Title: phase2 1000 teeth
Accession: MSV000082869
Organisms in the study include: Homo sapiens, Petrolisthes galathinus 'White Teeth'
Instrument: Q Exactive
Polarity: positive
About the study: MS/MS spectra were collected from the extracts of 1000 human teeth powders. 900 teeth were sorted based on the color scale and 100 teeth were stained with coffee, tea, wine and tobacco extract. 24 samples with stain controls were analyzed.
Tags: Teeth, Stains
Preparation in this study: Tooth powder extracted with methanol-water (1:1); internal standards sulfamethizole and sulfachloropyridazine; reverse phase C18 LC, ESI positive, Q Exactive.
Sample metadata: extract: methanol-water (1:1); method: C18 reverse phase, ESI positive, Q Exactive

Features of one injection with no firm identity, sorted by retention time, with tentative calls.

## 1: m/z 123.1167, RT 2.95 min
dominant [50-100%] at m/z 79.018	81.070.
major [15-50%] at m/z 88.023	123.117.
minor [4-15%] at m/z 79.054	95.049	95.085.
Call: Composition C9H15+; not identified further.

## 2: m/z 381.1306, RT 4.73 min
dominant [50-100%] at m/z 381.131 [precursor].
major [15-50%] at m/z 251.128 [C14H19O4+].
minor [4-15%] at m/z 107.049 [C7H7O+]	149.059 [C9H9O2+]	269.139.
trace [0-4%] at m/z 81.070 [C6H9+]	85.065 [C5H9O+]	95.086 [C7H11+]	107.086 [C8H11+]	109.101 [C8H13+]	121.101 [C9H13+]	135.116 [C10H15+]	163.112 [C11H15O+]	219.175.
Call: Likely formula C20H22O6 ([M+Na]+, ion C20H22NaO6+).

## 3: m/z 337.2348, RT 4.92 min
dominant [50-100%] at m/z 337.235 [precursor].
major [15-50%] at m/z 81.070 [C6H9+]	95.086 [C7H11+].
minor [4-15%] at m/z 83.086 [C6H11+]	93.070 [C7H9+]	97.101 [C7H13+]	107.086 [C8H11+]	109.101 [C8H13+]	119.086 [C9H11+]	121.101 [C9H13+]	123.117 [C9H15+]	133.065 [C9H9O+]	149.132 [C11H17+]	319.264.
Call: Tentative composition C18H34NaO4+. This ion alone may not settle the call.

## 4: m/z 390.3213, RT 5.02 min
dominant [50-100%] at m/z 81.070 [C6H9+]	95.086 [C7H11+]	245.226 [C18H29+]	263.237 [C18H31O+].
major [15-50%] at m/z 109.101 [C8H13+]	121.101 [C9H13+]	123.117 [C9H15+]	133.101 [C10H13+]	147.117 [C11H15+]	149.133 [C11H17+]	161.132 [C12H17+]	163.148 [C12H19+]	175.148 [C13H19+]	337.273 [C21H37O3+ (2 H2O + NH3 lost)].
Call: Likely the lipid MG 18:1;O (C21H40O5, [M+NH4]+).

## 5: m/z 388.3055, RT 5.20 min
dominant [50-100%] at m/z 353.269 [C21H37O4+ (H2O + NH3 lost)].
major [15-50%] at m/z 81.070 [C6H9+]	95.086 [C7H11+]	109.101 [C8H13+]	153.127 [C10H17O+]	183.138 [C11H19O2+]	251.237 [C17H31O+]	279.232 [C18H31O2+].
minor [4-15%] at m/z 121.101 [C9H13+]	123.117 [C9H15+]	135.117 [C10H15+]	141.127 [C9H17O+]	169.159 [C11H21O+]	261.221 [C18H29O+].
Call: Likely the lipid MG 18:2;O (C21H38O5, [M+NH4]+).

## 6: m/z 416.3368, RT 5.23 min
dominant [50-100%] at m/z 133.065 [C9H9O+]	353.269 [C21H37O4+ (C2H9NO lost)].
major [15-50%] at m/z 88.076 [C4H10NO+]	89.060	119.086 [C9H11+]	120.089	151.097 [C6H15O4+]	279.232	319.284 [C18H39O4+ (C5H7NO lost)].
minor [4-15%] at m/z 95.086 [C7H11+]	109.101 [C8H13+]	133.086	153.127 [C10H17O+]	235.133.
Call: Tentative composition C23H46NO5+.

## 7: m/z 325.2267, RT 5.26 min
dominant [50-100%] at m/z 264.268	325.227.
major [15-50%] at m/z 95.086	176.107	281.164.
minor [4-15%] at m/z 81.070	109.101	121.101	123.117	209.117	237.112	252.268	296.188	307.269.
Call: Composition C21H29N2O+; not identified further.

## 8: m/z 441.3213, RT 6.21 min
dominant [50-100%] at m/z 145.086 [C7H13O3+]	153.128 [C10H17O+]	279.232 [C18H31O2+]	423.311 [C25H43O5+ (H2O lost)].
major [15-50%] at m/z 81.070 [C6H9+]	83.086 [C6H11+]	93.070 [C7H9+]	95.086 [C7H11+]	107.086 [C8H11+]	109.101 [C8H13+]	111.081 [C7H11O+]	121.101 [C9H13+]	135.117 [C10H15+]	333.203.
Call: Tentative composition C25H45O6+. The call may need more than this one scan.

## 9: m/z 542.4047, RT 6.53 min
dominant [50-100%] at m/z 125.096 [C8H13O+]	189.112 [C9H17O4+]	227.128 [C12H19O4+]	245.138 [C12H21O5+]	337.273 [C21H37O3+].
major [15-50%] at m/z 81.070 [C6H9+]	95.085 [C7H11+]	97.101 [C7H13+]	507.368 [C30H51O6+ (H2O + NH3 lost)].
minor [4-15%] at m/z 83.086 [C6H11+]	107.085 [C8H11+]	109.101 [C8H13+]	171.101 [C9H15O3+]	263.237 [C18H31O+].
Call: Tentative composition C30H56NO7+.

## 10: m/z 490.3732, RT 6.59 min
dominant [50-100%] at m/z 143.070 [C7H11O3+]	455.337 [C26H47O6+ (H2O + NH3 lost)].
major [15-50%] at m/z 81.070 [C6H9+]	95.085 [C7H11+]	109.101 [C8H13+]	199.096 [C10H15O4+]	217.108 [C10H17O5+]	313.273 [C19H37O3+].
minor [4-15%] at m/z 83.086 [C6H11+]	107.086 [C8H11+]	123.117 [C9H15+]	125.060 [C7H9O2+]	161.081 [C7H13O4+]	437.348 [C23H49O7+ (C3H3N lost)].
Call: [M+NH4]+ of C26H48O7; a weak lead is CCCCCCCCCCCC(=O)OC(CO)COC(=O)CCCCCCCC(=O)OCC or something close to it. Likely class: Glycerolipids.

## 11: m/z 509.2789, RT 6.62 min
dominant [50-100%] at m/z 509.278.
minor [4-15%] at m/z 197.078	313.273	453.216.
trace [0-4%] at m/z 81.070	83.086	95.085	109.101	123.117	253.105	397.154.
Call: Tentative composition C29H43NaO4P+. This ion alone may not settle the call.

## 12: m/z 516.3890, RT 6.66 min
dominant [50-100%] at m/z 143.070 [C7H11O3+]	199.096 [C10H15O4+]	481.352 [C28H49O6+ (H2O + NH3 lost)].
major [15-50%] at m/z 161.081 [C7H13O4+]	217.107 [C10H17O5+]	339.289 [C21H39O3+].
minor [4-15%] at m/z 79.054 [C6H7+]	81.070 [C6H9+]	83.086 [C6H11+]	95.085 [C7H11+]	97.065 [C6H9O+]	109.101 [C8H13+]	121.101 [C9H13+]	125.060 [C7H9O2+].
Call: Tentative composition C28H54NO7+.

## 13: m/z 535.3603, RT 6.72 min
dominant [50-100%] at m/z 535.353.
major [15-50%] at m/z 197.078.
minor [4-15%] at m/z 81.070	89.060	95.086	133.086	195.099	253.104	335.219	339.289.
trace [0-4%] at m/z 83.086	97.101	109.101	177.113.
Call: Fragments with one fitting formula: 133.086 C6H13O3+, 109.101 C8H13+, 97.101 C7H13+, 95.086 C7H11+, 89.060 C4H9O2+, 83.086 C6H11+, 81.070 C6H9+. Often a marker: 133.086 (polyethylene glycol unit), 89.060 (polyethylene glycol unit); isomers are possible. Ranked ion formulas (unconfirmed): C29H52NaO7+ 0.27. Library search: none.

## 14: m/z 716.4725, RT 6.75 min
dominant [50-100%] at m/z 309.133 [C16H21O6+]	365.196 [C20H29O6+].
major [15-50%] at m/z 107.049 [C7H7O+]	163.112 [C11H15O+]	219.174 [C15H23O+]	415.176 [C23H27O7+]	457.184	475.196 [C25H31O9+]	513.248.
minor [4-15%] at m/z 81.070 [C6H9+]	83.049 [C5H7O+]	149.060 [C9H9O2+]	471.239 [C27H35O7+]	716.462.
Call: Likely formula C41H62O9 ([M+NH4]+, ion C41H66NO9+).
Structure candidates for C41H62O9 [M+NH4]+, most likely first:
  CC(=O)OCC(CO)(COC(=O)CCc1cc(C(C)(C)C)c(O)c(C(C)(C)C)c1)COC(=O)CCc1cc(C(C)(C)C)c(O)c(C(C)(C)C)c1 (in silico): 18%
  something else: 82%

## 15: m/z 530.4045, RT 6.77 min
dominant [50-100%] at m/z 213.112 [C11H17O4+]	495.368 [C29H51O6+ (H2O + NH3 lost)].
major [15-50%] at m/z 83.086 [C6H11+]	111.080 [C7H11O+]	157.086 [C8H13O3+]	175.096 [C8H15O4+]	231.123 [C11H19O5+]	339.289 [C21H39O3+].
minor [4-15%] at m/z 81.070 [C6H9+]	95.085 [C7H11+]	97.101 [C7H13+]	109.101 [C8H13+]	121.101 [C9H13+]	135.117 [C10H15+].
Call: Tentative composition C29H56NO7+.

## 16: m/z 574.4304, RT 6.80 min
dominant [50-100%] at m/z 227.128 [C12H19O4+]	283.154 [C15H23O5+]	313.273 [C19H37O3+]	539.394 [C31H55O7+ (H2O + NH3 lost)].
major [15-50%] at m/z 81.070 [C6H9+]	88.076	95.085 [C7H11+]	109.101 [C8H13+]	111.044 [C6H7O2+]	153.127 [C10H17O+]	163.112 [C11H15O+]	181.122 [C11H17O2+]	191.107 [C12H15O2+]	301.164 [C15H25O6+].
Call: Tentative composition C31H60NO8+.

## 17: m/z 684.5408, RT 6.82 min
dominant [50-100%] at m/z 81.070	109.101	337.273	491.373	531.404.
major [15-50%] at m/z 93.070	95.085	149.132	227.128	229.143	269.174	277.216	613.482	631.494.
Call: Fragments with one fitting formula: 149.132 C11H17+, 109.101 C8H13+, 95.085 C7H11+, 93.070 C7H9+, 81.070 C6H9+. No formula scored well. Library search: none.

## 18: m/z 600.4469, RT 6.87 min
dominant [50-100%] at m/z 191.107 [C12H15O2+]	283.154 [C15H23O5+]	339.289 [C21H39O3+]	565.410 [C33H57O7+ (H2O + NH3 lost)].
major [15-50%] at m/z 95.086 [C7H11+]	109.101 [C8H13+]	111.044 [C6H7O2+]	119.086 [C9H11+]	121.101 [C9H13+]	135.117 [C10H15+]	163.112 [C11H15O+]	181.122 [C11H17O2+]	227.128 [C12H19O4+]	301.164 [C15H25O6+].
Call: Tentative composition C33H62NO8+.

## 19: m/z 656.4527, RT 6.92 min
dominant [50-100%] at m/z 219.175 [C15H23O+].
major [15-50%] at m/z 583.364 [C35H51O7+ (C4H11N lost)]	639.426 [C39H59O7+ (NH3 lost)].
minor [4-15%] at m/z 83.049 [C5H7O+]	89.060	133.086	163.112 [C11H15O+]	259.169 [C17H23O2+]	527.302 [C31H43O7+].
trace [0-4%] at m/z 81.070	95.086.
Call: [M+NH4]+ of C39H58O7; best candidate, uncertain: CC(C)(C)c1cc(CCC(=O)OCC2(COC(=O)CCc3cc(C(C)(C)C)c(O)c(C(C)(C)C)c3)COC2)cc(C(C)(C)C)c1O.
Structure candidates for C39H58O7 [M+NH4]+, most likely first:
  CC(C)(C)c1cc(CCC(=O)OCC2(COC(=O)CCc3cc(C(C)(C)C)c(O)c(C(C)(C)C)c3)COC2)cc(C(C)(C)C)c1O: 61%
  something else: 39%

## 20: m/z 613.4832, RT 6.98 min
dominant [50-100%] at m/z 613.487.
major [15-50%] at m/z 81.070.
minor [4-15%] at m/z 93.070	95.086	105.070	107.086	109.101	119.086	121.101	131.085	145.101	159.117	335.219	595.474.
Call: Precursor loses H2O to 595.474. Fragments with one fitting formula: 159.117 C12H15+, 145.101 C11H13+, 131.085 C10H11+, 121.101 C9H13+, 119.086 C9H11+, 109.101 C8H13+, 107.086 C8H11+, 105.070 C8H9+, 95.086 C7H11+, 93.070 C7H9+, 81.070 C6H9+. No formula scored well. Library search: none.

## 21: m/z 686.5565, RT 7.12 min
dominant [50-100%] at m/z 109.101 [C8H13+]	339.290 [C21H39O3+]	493.389	533.420.
major [15-50%] at m/z 81.070 [C6H9+]	83.086 [C6H11+]	93.070 [C7H9+]	95.086 [C7H11+]	97.101 [C7H13+]	121.101 [C9H13+]	135.117 [C10H15+]	227.128 [C12H19O4+]	229.144 [C12H21O4+]	277.216 [C18H29O2+].
Call: Tentative composition C39H76NO8+.

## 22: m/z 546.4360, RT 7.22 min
dominant [50-100%] at m/z 227.128 [C12H19O4+]	511.400 [C30H55O6+ (H2O + NH3 lost)].
major [15-50%] at m/z 95.086 [C7H11+]	97.101 [C7H13+]	109.101 [C8H13+]	125.096 [C8H13O+]	189.112 [C9H17O4+]	245.139 [C12H21O5+]	341.305 [C21H41O3+]	493.416.
minor [4-15%] at m/z 81.070 [C6H9+]	83.086 [C6H11+]	85.101 [C6H13+]	107.086 [C8H11+].
Call: Likely formula C30H56O7 ([M+NH4]+, ion C30H60NO7+). Likely class: Glycerolipids.

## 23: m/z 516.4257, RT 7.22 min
dominant [50-100%] at m/z 243.159 [C13H23O4+]	313.273 [C19H37O3+]	481.389 [C29H53O5+ (H2O + NH3 lost)].
major [15-50%] at m/z 81.070 [C6H9+]	83.086 [C6H11+]	93.070 [C7H9+]	95.086 [C7H11+]	109.101 [C8H13+]	123.117 [C9H15+]	133.101 [C10H13+]	151.112 [C10H15O+]	187.133 [C10H19O3+].
minor [4-15%] at m/z 169.122 [C10H17O2+]	201.148 [C11H21O3+].
Call: Tentative composition C29H58NO6+.

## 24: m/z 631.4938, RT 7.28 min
dominant [50-100%] at m/z 81.070 [C6H9+]	95.086 [C7H11+]	613.483 [C39H65O5+ (H2O lost)].
major [15-50%] at m/z 93.070 [C7H9+]	107.086 [C8H11+]	121.101 [C9H13+]	135.117 [C10H15+]	183.138 [C11H19O2+]	243.211 [C18H27+]	261.222 [C18H29O+]	277.216 [C18H29O2+]	279.233 [C18H31O2+]	335.258 [C21H35O3+]	353.269 [C21H37O4+].
Call: Tentative composition C39H67O6+.

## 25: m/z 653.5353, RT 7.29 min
dominant [50-100%] at m/z 337.274 [C21H37O3+]	599.504 [C39H67O4+ (3 H2O lost)].
major [15-50%] at m/z 81.070 [C6H9+]	93.070 [C7H9+]	95.086 [C7H11+]	109.101 [C8H13+]	121.101 [C9H13+]	617.515 [C39H69O5+ (2 H2O lost)].
minor [4-15%] at m/z 123.117 [C9H15+]	135.117 [C10H15+]	149.133 [C11H17+]	245.227 [C18H29+]	263.238 [C18H31O+]	339.290 [C21H39O3+].
Call: Tentative composition C39H73O7+.

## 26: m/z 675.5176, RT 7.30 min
dominant [50-100%] at m/z 338.342	675.520 [precursor].
major [15-50%] at m/z 81.070 [C6H9+]	83.086 [C6H11+]	95.086 [C7H11+]	97.101 [C7H13+]	109.101 [C8H13+]	135.117 [C10H15+]	303.305 [C22H39+]	321.315 [C22H41O+].
minor [4-15%] at m/z 111.117 [C8H15+]	114.092	121.101 [C9H13+]	149.133 [C11H17+].
Call: Tentative composition C39H72NaO7+. This ion alone may not settle the call.

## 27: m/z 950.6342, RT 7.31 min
dominant [50-100%] at m/z 259.169 [C17H23O2+].
minor [4-15%] at m/z 163.112 [C11H15O+]	203.107 [C13H15O2+]	219.174 [C15H23O+].
trace [0-4%] at m/z 188.083.
Call: Tentative composition C56H88NO11+.

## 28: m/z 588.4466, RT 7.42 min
dominant [50-100%] at m/z 227.128 [C12H19O4+]	383.316 [C23H43O4+]	483.368 [C28H51O6+].
major [15-50%] at m/z 83.086 [C6H11+]	95.086 [C7H11+]	97.101 [C7H13+]	125.096 [C8H13O+]	189.112 [C9H17O4+]	315.180 [C16H27O6+]	553.410 [C32H57O7+ (H2O + NH3 lost)].
minor [4-15%] at m/z 81.070 [C6H9+]	107.086 [C8H11+]	109.101 [C8H13+]	171.102 [C9H15O3+].
Call: Tentative composition C32H62NO8+.

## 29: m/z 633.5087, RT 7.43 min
dominant [50-100%] at m/z 81.070 [C6H9+]	95.086 [C7H11+]	183.138 [C11H19O2+]	615.499 [C39H67O5+ (H2O lost)].
major [15-50%] at m/z 93.070 [C7H9+]	109.101 [C8H13+]	121.101 [C9H13+]	135.117 [C10H15+]	169.159 [C11H21O+]	251.237 [C17H31O+]	279.232 [C18H31O2+]	337.274 [C21H37O3+]	353.269 [C21H37O4+].
minor [4-15%] at m/z 83.086 [C6H11+].
Call: [M+H]+ of C39H68O6; a weak lead is CCCCCC=CCC=CCCCCCCCC(=O)OCC(COO)OC(=O)CCCCCCCC=CCC=CCCCCC or something close to it.
